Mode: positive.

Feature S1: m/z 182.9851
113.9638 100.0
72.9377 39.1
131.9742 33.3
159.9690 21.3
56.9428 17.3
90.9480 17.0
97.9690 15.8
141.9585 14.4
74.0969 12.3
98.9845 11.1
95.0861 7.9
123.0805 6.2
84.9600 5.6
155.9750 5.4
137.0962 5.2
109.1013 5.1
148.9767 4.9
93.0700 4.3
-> Likely inorganic or metal-containing ion. Confidence 0.80. Retention time: 3.0 min.

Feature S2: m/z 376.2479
376.2483 100.0 <C22H34NO4+ precursor>
299.1996 52.3
253.1946 45.1 <C19H25+>
271.2053 30.1 <C19H27O+>
149.0963 27.4 <C10H13O+>
60.0450 24.2
74.0969 21.4
107.0858 18.7 <C8H11+>
211.1485 17.3 <C16H19+>
131.0851 16.3
147.1170 15.8
121.1012 15.1
317.2086 14.7
300.2023 14.2
145.1010 14.1
133.1009 13.3
171.1165 13.0 <C13H15+>
334.2381 9.9 <C20H32NO3+>
-> Composition C22H34NO4+; not identified further. Likely class: Prenol lipids. Confidence 1.00. Retention time: 3.1 min.

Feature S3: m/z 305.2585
246.2213 100.0 <C17H28N+>
305.2580 55.0 <C19H33N2O+ precursor>
247.2236 18.1
189.1632 16.0 <C14H21+>
74.0968 15.2 <C4H12N+>
153.0173 12.9
149.0220 8.9
70.0656 7.8 <C4H8N+>
123.0438 7.1
121.1008 6.8
81.0702 6.3 <C6H9+>
229.1944 5.7 <C17H25+>
231.0641 5.6
243.1365 5.0
303.3188 4.9
105.0699 4.9 <C8H9+>
159.1161 4.7
169.0493 4.5
-> C19H33N2O+; most likely C19H32N2O as [M+H]+. No structure assigned. Confidence 0.70. Retention time: 3.1 min.

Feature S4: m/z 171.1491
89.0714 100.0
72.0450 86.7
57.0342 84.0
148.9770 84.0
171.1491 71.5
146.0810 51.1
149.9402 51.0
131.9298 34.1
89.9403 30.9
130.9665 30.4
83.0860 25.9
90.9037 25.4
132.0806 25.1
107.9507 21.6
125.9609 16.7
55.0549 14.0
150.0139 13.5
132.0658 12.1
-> C9H19N2O+; most likely C9H18N2O as [M+H]+. No structure assigned. Some main peaks are unassigned, so the spectrum may be mixed. Retention time: 3.1 min.

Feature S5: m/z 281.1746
281.1742 100.0 <C16H25O4+ precursor>
74.0969 28.9
57.0704 13.8 <C4H9+>
89.0600 10.8
217.1213 10.2
266.9988 9.4
95.0856 9.4 <C7H11+>
121.1012 8.6
93.0700 8.4 <C7H9+>
85.0649 7.9 <C5H9O+>
109.1007 7.8 <C8H13+>
81.0702 7.5 <C6H9+>
97.0649 7.3 <C6H9O+>
55.0185 6.9 <C3H3O+>
147.1167 6.6
101.0234 6.4 <C4H5O3+>
268.9754 6.2
133.1010 6.1
-> Tentative composition C16H25O4+. Confidence 0.85. Retention time: 3.0 min.
Structure candidates for C16H24O4 [M+H]+, most likely first: CC1CC2OC2CC1COC(=O)C1CC2OC2CC1C, p=13% | something else, p=87%

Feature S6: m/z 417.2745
299.2003 100.0 <C20H27O2+>
417.2740 33.0 <C24H37N2O4+ precursor>
300.2018 30.2
253.1949 27.7 <C19H25+>
121.1013 18.1
171.1167 13.5 <C13H15+>
107.0860 13.2 <C8H11+>
71.0861 10.8 <C5H11+>
316.2272 9.9 <C20H30NO2+>
60.0451 9.7 <C2H6NO+>
149.0229 9.5 <C8H5O3+>
74.0971 9.0 <C4H12N+>
358.2389 8.9 <C22H32NO3+>
197.1327 7.4 <C15H17+>
218.1601 7.3
145.1008 7.1
131.0855 6.3
85.1017 6.2 <C6H13+>
-> Tentative composition C24H37N2O4+. This ion alone may not settle the call. Confidence 0.90. Retention time: 3.0 min.

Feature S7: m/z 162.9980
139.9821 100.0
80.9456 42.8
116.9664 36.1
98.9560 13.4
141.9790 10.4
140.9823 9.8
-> Likely inorganic or metal-containing ion. Confidence 0.80. Retention time: 3.1 min.

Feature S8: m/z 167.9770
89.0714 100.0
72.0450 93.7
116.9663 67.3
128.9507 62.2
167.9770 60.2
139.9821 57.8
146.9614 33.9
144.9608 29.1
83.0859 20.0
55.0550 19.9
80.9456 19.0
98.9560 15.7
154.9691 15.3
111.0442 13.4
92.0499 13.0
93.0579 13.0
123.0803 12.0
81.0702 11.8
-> Neutral losses: CO to 139.9821. Retention time: 3.0 min.

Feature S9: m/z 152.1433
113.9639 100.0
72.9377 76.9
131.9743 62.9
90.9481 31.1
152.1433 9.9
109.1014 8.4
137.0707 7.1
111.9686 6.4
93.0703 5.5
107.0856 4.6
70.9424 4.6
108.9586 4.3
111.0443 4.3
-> Tentative composition C10H18N+. Some main peaks are unassigned, so the spectrum may be mixed. Retention time: 3.0 min.

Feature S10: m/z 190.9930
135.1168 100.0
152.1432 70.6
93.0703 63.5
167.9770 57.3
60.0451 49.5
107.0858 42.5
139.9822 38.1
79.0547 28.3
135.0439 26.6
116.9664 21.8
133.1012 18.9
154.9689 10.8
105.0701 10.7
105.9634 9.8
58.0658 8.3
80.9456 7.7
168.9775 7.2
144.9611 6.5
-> Likely inorganic or metal-containing ion. A better scan would help confirm this. Confidence 0.78. Retention time: 3.0 min.

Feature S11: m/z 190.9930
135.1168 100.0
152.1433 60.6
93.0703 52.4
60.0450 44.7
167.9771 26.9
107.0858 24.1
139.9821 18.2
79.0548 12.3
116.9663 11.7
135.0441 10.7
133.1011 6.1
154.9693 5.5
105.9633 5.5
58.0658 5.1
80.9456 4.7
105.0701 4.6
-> Likely inorganic or metal-containing ion. A better scan would help confirm this. Confidence 0.78. Retention time: 3.0 min.

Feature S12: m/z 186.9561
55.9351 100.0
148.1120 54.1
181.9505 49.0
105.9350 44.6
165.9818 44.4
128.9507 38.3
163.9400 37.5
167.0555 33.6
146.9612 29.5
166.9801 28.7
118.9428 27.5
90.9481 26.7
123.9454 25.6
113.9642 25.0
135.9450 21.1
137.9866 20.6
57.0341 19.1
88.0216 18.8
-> Likely inorganic or metal-containing ion. Confidence 0.80. Retention time: 3.1 min.

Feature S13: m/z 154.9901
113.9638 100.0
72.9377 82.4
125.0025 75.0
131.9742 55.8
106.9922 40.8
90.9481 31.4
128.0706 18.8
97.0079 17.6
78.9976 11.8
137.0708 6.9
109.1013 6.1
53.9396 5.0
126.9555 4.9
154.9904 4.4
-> Likely iron adduct ion: FeC4H7N2O+. Confidence 0.90. Retention time: 3.0 min.

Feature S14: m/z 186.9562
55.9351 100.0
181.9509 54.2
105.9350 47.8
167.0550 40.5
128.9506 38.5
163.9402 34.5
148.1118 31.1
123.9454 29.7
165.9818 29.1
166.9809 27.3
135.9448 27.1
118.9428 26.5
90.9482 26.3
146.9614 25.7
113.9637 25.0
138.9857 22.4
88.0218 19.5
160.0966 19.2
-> Likely inorganic or metal-containing ion. Confidence 0.80. Retention time: 3.0 min.

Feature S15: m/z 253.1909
135.1169 100.0
60.0451 18.1 <C2H6NO+>
136.1202 11.8
93.0702 11.8 <C7H9+>
152.1435 11.0 <C10H18N+>
107.0857 10.4 <C8H11+>
121.1012 8.9
58.0659 8.3 <C3H8N+>
194.1539 7.1 <C12H20NO+>
161.1326 6.5 <C12H17+>
105.0704 4.5 <C8H9+>
-> Tentative composition C14H25N2O2+. Confidence 0.53. Retention time: 3.0 min.

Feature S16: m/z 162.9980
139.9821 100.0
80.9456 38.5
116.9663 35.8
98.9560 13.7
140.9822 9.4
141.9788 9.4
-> Likely inorganic or metal-containing ion. Confidence 0.80. Retention time: 3.0 min.

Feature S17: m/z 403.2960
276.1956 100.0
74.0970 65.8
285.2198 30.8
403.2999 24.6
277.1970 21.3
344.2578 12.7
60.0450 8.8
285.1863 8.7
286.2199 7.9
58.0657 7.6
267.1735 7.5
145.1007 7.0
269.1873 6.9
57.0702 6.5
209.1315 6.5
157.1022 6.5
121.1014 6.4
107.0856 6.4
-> Fragments with one fitting formula: 107.0856 C8H11+, 57.0702 C4H9+. Retention time: 3.1 min.

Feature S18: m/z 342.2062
74.0970 100.0 <C4H12N+>
265.1587 31.3 <C19H21O+>
250.1356 23.7 <C18H18O+•>
267.1738 18.9 <C19H23O+>
285.1846 14.2 <C19H25O2+>
58.0658 13.2 <C3H8N+>
100.0760 9.6 <C5H10NO+>
85.0651 9.2 <C5H9O+>
57.0705 8.4 <C4H9+>
225.1274 8.3 <C16H17O+>
145.1005 7.9
342.2045 7.5 <C21H28NO3+ precursor>
187.1121 7.4 <C13H15O+>
223.1496 7.1
60.0451 7.0 <C2H6NO+>
89.0601 6.7
283.1692 6.6 <C19H23O2+>
255.1718 6.6
-> Tentative composition C21H28NO3+. Confidence 0.77. Retention time: 3.0 min.

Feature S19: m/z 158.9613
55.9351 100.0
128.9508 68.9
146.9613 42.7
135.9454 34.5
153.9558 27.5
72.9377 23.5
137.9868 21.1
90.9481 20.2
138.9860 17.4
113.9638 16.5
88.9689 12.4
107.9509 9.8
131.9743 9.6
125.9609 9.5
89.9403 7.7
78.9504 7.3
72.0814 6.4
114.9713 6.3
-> Likely inorganic or metal-containing ion. Confidence 0.80. Retention time: 3.0 min.

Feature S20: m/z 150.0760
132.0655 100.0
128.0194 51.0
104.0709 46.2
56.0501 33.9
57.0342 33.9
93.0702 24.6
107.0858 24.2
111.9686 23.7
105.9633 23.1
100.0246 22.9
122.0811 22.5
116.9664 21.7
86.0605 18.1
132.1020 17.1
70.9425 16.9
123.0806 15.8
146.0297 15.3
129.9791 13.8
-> C5H12NO4+; most likely C5H11NO4 as [M+H]+. No structure assigned. Some main peaks are unassigned, so the spectrum may be mixed. Retention time: 3.0 min.

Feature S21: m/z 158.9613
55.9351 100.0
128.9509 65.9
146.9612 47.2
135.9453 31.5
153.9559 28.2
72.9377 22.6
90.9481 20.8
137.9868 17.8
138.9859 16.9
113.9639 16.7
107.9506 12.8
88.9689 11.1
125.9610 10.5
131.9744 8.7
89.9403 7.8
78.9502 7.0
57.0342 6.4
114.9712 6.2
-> Likely inorganic or metal-containing ion. Confidence 0.80. Retention time: 2.9 min.

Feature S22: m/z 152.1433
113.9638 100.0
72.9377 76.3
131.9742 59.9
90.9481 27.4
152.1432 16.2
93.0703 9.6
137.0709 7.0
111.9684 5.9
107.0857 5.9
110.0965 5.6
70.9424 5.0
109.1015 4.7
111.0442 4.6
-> Tentative composition C10H18N+. Some main peaks are unassigned, so the spectrum may be mixed. Retention time: 3.1 min.

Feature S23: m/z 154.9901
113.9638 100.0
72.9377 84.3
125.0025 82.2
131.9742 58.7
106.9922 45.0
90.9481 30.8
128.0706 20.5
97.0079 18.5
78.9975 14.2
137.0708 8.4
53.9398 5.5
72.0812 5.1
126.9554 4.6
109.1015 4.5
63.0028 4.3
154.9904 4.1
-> Likely iron adduct ion: FeC4H7N2O+. Confidence 0.90. Retention time: 3.1 min.

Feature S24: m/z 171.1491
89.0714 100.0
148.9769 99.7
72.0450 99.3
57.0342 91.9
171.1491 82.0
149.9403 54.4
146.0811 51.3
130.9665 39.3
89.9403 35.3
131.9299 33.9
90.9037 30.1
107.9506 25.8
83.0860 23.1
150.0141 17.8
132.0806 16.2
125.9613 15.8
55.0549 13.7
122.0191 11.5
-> C9H19N2O+; most likely C9H18N2O as [M+H]+. No structure assigned. Some main peaks are unassigned, so the spectrum may be mixed. Retention time: 3.0 min.

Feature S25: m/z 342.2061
74.0969 100.0 <C4H12N+>
265.1588 43.8 <C19H21O+>
250.1343 35.3
218.0009 25.6
267.1744 20.7 <C19H23O+>
283.1686 20.6 <C19H23O2+>
285.1825 17.2
85.0654 15.5 <C5H9O+>
225.1288 9.4
266.1627 9.4
342.2061 8.9 <C21H28NO3+ precursor>
195.1174 8.7 <C15H15+>
251.1381 8.4
207.1163 8.3 <C16H15+>
58.0658 8.3 <C3H8N+>
57.0703 8.1 <C4H9+>
145.1006 6.5
187.1123 6.1 <C13H15O+>
-> Tentative composition C21H28NO3+. Confidence 0.77. Retention time: 3.1 min.

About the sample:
Source given for the study: environmental samples
MS platform: Q Exactive HF
Preparation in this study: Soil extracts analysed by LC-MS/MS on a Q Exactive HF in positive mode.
Sample: setting: forest; material: forest soil; method: positive mode LC-MS/MS, Q Exactive HF
Study: Tuebingen Forest Soil Meta-Metabolome
Accession: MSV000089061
